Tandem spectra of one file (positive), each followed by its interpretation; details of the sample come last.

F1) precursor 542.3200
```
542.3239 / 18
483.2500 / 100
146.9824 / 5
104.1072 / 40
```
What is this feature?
C26H50NNaO7P+; most likely C26H50NO7P as [M+Na]+. No structure assigned. It comes off at 6.8 min.
Assigned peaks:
  104.1072 C5H14NO+
  146.9824 C2H5NaO4P+
  483.2500 C23H41NaO7P+
  542.3239 C26H50NNaO7P+ (precursor)

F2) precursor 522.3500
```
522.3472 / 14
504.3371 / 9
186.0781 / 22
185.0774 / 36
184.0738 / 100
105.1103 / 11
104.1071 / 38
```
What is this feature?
Ion formula probably C26H51NO7P+. The selected precursor is its M+2 isotope peak. It comes off at 6.8 min.

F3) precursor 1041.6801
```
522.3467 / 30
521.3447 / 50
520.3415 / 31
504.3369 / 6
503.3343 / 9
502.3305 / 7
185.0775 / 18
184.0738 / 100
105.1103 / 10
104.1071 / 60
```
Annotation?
Ion formula probably C52H101N2O14P2+. The selected precursor is its M+2 isotope peak. It comes off at 6.9 min.

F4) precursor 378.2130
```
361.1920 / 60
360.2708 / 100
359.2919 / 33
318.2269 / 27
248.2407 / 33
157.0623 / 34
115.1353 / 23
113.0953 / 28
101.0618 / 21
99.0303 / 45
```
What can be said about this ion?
Ion formula probably C17H32NO8+. This scan alone may not settle the call. It comes off at 7.0 min.

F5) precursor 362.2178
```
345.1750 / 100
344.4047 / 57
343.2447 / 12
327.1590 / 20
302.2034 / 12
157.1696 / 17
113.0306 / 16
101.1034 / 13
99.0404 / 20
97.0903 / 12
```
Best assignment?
Ion formula C17H32NO7+; adduct and structure open. This scan alone may not settle the call. It comes off at 7.0 min.

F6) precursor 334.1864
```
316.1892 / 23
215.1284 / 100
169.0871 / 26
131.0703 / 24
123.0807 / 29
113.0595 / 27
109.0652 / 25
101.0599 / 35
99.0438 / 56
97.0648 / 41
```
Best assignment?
C15H28NO7+; most likely C15H24O7 as [M+NH4]+. No structure assigned. This scan alone may not settle the call. It comes off at 7.1 min.
Assigned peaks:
  97.0648 C6H9O+
  99.0438 C5H7O2+
  101.0599 C5H9O2+
  109.0652 C7H9O+
  113.0595 C6H9O2+
  123.0807 C8H11O+
  131.0703 C6H11O3+
  169.0871 C9H13O3+
  215.1284 C11H19O4+

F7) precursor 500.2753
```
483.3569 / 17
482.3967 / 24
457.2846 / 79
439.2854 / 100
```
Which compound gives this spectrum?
Ion formula C23H44NNaO7P+; adduct and structure open. This scan alone may not settle the call. It comes off at 7.2 min.

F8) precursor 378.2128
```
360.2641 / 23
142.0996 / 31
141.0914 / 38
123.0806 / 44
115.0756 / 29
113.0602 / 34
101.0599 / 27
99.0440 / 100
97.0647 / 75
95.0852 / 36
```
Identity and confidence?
Ion formula probably C17H32NO8+. This scan alone may not settle the call. It comes off at 7.2 min.
Assigned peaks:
  95.0852 C7H11+
  97.0647 C6H9O+
  99.0440 C5H7O2+
  101.0599 C5H9O2+
  113.0602 C6H9O2+
  115.0756 C6H11O2+
  123.0806 C8H11O+
  141.0914 C8H13O2+

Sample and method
MS platform: LTQ Velos ETD
Run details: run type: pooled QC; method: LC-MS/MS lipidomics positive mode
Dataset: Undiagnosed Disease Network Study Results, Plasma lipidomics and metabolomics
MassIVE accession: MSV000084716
